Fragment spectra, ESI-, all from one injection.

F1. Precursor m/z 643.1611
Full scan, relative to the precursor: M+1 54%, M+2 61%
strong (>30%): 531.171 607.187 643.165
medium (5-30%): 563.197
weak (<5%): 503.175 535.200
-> Precursor loses HCl to 607.187, HPO3 to 563.197. Elutes at 157 s. Collision energy 30.

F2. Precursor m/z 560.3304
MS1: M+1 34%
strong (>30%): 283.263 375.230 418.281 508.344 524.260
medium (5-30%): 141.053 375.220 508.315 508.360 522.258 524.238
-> Tentative composition C26H54ClNO7P-. The selected precursor is its M+2 isotope peak. Elutes at 159 s. Collision energy 30.

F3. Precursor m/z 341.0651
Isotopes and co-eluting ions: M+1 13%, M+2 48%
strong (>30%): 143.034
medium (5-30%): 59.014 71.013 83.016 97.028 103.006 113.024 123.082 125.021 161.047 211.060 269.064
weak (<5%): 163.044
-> Low-mass fragments fit 123.082 C8H11O-, 113.024 C5H5O3-, 59.014 C2H3O2-. Often a marker: 113.024 (hexuronic acid or hexose fragment); isomers are possible. Elutes at 160 s. Collision energy 30.

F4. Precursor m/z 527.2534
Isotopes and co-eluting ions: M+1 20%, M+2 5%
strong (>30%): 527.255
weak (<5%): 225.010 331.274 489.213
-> Tentative composition C23H43O11S-. This scan alone may not settle the call. Elutes at 160 s. Collision energy 30.

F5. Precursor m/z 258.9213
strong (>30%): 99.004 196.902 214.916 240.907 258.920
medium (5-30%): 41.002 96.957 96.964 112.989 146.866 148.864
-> Likely inorganic or metal-containing ion. (p = 0.80). Elutes at 160 s. Collision energy 30.

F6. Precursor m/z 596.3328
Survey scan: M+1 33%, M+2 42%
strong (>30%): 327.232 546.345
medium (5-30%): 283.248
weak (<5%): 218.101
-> Tentatively LDGCC 22:6, CCC=CCC=CCC=CCC=CCC=CCC=CCCC(=O)OCC(O)COC(OCC[N+](C)(C)C)C(=O)[O-] or a related isomer (C32H51NO7, [M+Cl]-). (p = 0.52). Elutes at 161 s. Collision energy 30.
Fragment ions: 546.345 = C31H48NO7- (loss of CH3Cl); 327.232 = C22H31O2-

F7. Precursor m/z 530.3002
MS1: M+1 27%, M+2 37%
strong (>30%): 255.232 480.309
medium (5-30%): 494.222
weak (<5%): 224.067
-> Likely the lipid LPC 16:0 (C24H50NO7P, [M+Cl]-). (p = 0.83). Elutes at 162 s. Collision energy 30.
Fragment ions: 255.232 = C16H31O2-

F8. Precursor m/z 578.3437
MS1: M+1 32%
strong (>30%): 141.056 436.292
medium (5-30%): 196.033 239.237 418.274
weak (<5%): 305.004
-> Tentative formulas, best first: C28H53NO9P- (score 0.77, explains 100%). If right, neutral C28H54NO9P, [M-H]-. Assuming C28H53NO9P-: peaks explained: 418.274 C21H41NO5P-, 239.237 C16H31O-, 141.056 C7H9O3-. Elutes at 162 s. Collision energy 30.

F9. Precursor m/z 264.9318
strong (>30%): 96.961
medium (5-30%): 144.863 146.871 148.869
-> Likely inorganic or metal-containing ion. This scan alone may not settle the call. (p = 0.78) The spectrum may be mixed. Elutes at 163 s. Collision energy 30.

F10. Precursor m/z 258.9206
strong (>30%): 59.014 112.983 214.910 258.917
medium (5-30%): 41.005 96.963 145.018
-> Likely inorganic or metal-containing ion. This scan alone may not settle the call. (p = 0.78). Elutes at 165 s. Collision energy 30.

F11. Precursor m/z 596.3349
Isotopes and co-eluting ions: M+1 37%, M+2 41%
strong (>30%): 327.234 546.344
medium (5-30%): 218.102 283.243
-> Tentatively LDGCC 22:6, CCC=CCC=CCC=CCC=CCC=CCC=CCCC(=O)OCC(O)COC(OCC[N+](C)(C)C)C(=O)[O-] or a related isomer (C32H51NO7, [M+Cl]-). (p = 0.52). Elutes at 165 s. Collision energy 30.
Fragment ions: 546.344 = C31H48NO7- (loss of CH3Cl); 327.234 = C22H31O2-; 283.243 = C21H31-; 218.102 = C9H16NO5-

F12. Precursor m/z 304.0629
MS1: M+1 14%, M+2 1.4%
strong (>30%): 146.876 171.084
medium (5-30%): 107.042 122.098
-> Likely inorganic or metal-containing ion. This scan alone may not settle the call. (p = 0.78). Elutes at 165 s. Collision energy 30.

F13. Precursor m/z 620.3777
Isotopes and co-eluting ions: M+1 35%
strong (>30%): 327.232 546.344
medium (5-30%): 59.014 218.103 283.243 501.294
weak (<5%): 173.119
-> Tentative formulas, best first: C34H54NO9- (score 0.55, explains 95%). If right, neutral C34H55NO9, [M-H]-. Assuming C34H54NO9-: assigned ions: 546.344 C31H48NO7-, 327.232 C22H31O2-, 283.243 C21H31-, 218.103 C9H16NO5-, 59.014 C2H3O2-. Elutes at 165 s. Collision energy 30.

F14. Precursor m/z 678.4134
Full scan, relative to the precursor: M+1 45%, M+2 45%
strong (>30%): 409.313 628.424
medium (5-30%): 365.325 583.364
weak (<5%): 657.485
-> Tentatively CCC=CCC=CCC=CCC=CCC=CCC=CCC=CCCCCCC(=O)OCC(O)COC(OCC[N+](C)(C)C)C(=O)[O-] or a related isomer (C38H61NO7, [M+Cl]-). (p = 0.66). Elutes at 165 s. Collision energy 30.
Fragment ions: 628.424 = C37H58NO7- (loss of CH3Cl); 409.313 = C28H41O2-

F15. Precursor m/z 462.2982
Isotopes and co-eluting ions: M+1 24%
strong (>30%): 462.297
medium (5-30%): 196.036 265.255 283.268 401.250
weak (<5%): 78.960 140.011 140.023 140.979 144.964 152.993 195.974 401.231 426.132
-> The ion is C23H45NO6P-. This scan alone may not settle the call. Elutes at 166 s. Collision energy 30.

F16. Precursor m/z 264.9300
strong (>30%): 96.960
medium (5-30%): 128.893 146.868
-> Likely inorganic or metal-containing ion. (p = 0.80) The spectrum may be mixed. Elutes at 166 s. Collision energy 30.

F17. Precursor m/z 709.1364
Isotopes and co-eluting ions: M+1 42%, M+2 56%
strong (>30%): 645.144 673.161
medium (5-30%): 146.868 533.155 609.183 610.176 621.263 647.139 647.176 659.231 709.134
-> Precursor loses HCl to 673.161. Tentative formulas, best first: C28H34ClO19- (score 0.08, explains 67%). Elutes at 168 s. Collision energy 30.

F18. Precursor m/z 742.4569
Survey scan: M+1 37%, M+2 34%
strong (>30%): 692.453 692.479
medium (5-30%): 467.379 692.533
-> A weak lead: LPC 32:6, C40H70NO7P, [M+Cl]-. This scan alone may not settle the call. (p = 0.53). Elutes at 169 s. Collision energy 30.
Fragment ions: 692.479 = C40H69O7P-•

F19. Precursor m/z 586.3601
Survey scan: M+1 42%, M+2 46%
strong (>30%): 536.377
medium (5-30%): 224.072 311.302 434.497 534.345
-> Tentative composition C28H58ClNO7P-. Elutes at 170 s. Collision energy 30.

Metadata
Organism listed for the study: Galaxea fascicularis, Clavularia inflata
Mass spectrometer: ABI Sciex 6600 TripleTOF
Method: HILIC, negative mode
Material: whole coral holobiont
Treatment: heat stress (33 °C)
Time: 72 h
Sample: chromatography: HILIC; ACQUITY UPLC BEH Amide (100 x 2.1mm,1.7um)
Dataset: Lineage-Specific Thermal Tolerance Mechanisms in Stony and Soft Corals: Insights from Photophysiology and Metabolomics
